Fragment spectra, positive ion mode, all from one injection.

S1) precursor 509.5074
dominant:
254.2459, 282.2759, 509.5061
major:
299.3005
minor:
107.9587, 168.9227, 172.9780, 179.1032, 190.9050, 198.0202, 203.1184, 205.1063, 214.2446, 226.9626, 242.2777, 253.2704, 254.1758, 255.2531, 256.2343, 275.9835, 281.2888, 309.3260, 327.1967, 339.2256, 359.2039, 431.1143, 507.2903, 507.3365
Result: Best ion formula, uncertain: C32H65N2O2+. A better scan would help confirm this. Eluted at 9.7 min.

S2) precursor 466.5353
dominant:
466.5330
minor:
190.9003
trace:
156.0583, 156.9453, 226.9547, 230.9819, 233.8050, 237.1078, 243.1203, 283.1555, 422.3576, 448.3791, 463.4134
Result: Best ion formula, uncertain: C32H68N+. A better scan would help confirm this. Eluted at 10.0 min.

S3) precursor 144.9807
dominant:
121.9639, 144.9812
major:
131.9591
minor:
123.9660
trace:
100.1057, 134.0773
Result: Likely inorganic or metal-containing ion. (p = 0.80). Eluted at 10.0 min.

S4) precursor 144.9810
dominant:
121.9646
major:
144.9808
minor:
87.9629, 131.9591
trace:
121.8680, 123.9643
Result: Likely inorganic or metal-containing ion. (p = 0.80). Eluted at 9.9 min.

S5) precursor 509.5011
dominant:
254.2464 [C16H32NO+], 282.2772 [C18H36NO+], 509.5024 [C32H65N2O2+ precursor]
major:
226.2182, 271.2731 [C16H35N2O+], 310.3086 [C20H40NO+], 507.3374
minor:
99.1170 [C7H15+], 106.9648, 177.1131, 216.1705, 253.2666, 253.8440, 255.2537, 256.2600, 281.2807, 283.1717, 283.2323, 299.3075, 309.3410, 365.9087, 444.1303, 465.3790, 487.8054, 491.4995, 506.4731, 507.2844, 507.5389
Result: Best ion formula, uncertain: C32H65N2O2+. A better scan would help confirm this. (p = 0.76). Eluted at 9.7 min.

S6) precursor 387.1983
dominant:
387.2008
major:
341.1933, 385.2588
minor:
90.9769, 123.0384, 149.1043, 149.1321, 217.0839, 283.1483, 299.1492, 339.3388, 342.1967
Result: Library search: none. No formula scored well. Losses from the precursor: CH2O2 to 341.1933. By mass alone: 149.1321 C11H17+. Eluted at 9.2 min.

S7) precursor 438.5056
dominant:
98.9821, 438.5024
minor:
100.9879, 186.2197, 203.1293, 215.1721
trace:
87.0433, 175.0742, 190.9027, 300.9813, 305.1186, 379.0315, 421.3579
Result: Likely inorganic or metal-containing ion. A better scan would help confirm this. (p = 0.68). Eluted at 9.6 min.

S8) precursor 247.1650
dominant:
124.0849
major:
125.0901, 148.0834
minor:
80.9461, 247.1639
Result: Composition C11H23N2O4+; not identified further. A better scan would help confirm this. Eluted at 9.7 min.

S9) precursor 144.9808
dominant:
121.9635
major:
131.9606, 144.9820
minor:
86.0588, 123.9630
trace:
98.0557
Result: Likely inorganic or metal-containing ion. (p = 0.80). Eluted at 9.9 min.

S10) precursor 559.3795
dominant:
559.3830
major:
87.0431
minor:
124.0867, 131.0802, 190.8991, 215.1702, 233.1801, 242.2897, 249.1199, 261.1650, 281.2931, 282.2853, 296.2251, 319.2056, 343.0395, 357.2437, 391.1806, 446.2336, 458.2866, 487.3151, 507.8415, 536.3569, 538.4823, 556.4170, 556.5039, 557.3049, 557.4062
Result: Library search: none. No formula scored well. By mass alone: 131.0802 C5H11N2O2+, 87.0431 C4H7O2+. Eluted at 9.2 min.

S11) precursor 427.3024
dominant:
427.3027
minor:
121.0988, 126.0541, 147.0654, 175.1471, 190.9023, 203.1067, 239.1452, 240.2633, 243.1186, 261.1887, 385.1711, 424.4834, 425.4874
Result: Best ion formula, uncertain: C22H44NaO6+. A better scan would help confirm this. Eluted at 9.3 min.

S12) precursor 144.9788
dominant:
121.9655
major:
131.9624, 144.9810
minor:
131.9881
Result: Likely inorganic or metal-containing ion. A better scan would help confirm this. (p = 0.63). Eluted at 9.7 min.

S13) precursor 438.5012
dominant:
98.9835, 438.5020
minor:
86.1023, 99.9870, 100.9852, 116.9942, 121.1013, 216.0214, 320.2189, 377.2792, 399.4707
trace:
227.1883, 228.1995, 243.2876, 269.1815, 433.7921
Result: Likely inorganic or metal-containing ion. (p = 0.80). Eluted at 9.1 min.

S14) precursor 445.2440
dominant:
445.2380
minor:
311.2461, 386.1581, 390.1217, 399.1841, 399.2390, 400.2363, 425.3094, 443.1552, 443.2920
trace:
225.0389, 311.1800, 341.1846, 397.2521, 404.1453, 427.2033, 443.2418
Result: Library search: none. Candidate ion formulas, none certain: C23H33N4O5+ (41% of fragment height). Losses from the precursor: CH2O2 to 399.2390. Eluted at 9.6 min.

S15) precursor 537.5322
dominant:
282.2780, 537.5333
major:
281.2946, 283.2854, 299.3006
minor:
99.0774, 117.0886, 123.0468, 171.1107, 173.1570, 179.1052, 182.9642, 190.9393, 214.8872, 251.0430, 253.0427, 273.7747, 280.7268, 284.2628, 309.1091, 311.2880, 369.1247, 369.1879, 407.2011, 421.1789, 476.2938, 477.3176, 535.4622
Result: Best ion formula, uncertain: C34H69N2O2+. A better scan would help confirm this. Eluted at 9.0 min.

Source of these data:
Acquired on: maXis
Study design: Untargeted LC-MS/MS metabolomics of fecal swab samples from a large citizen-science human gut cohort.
Run type: blank
Project: AmericanGut3K dataset
Repository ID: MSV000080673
